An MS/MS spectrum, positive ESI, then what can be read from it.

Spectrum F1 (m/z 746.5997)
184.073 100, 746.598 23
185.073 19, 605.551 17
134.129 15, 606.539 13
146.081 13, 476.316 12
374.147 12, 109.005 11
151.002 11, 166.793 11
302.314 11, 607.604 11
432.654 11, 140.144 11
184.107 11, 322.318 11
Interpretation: Low-mass fragments fit 146.081 C6H12NO3+, 140.144 C9H18N+, 134.129 C5H16N3O+. It comes off at 403 s.

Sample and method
Source given for the study: Homo sapiens
Mass spectrometer: maXis
Study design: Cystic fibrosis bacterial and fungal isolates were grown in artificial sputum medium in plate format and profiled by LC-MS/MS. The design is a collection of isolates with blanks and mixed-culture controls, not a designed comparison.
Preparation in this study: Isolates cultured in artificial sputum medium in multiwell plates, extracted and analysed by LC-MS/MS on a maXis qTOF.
Medium: artificial sputum medium
Material: culture
Title: CF Strains ASM Media
Accession: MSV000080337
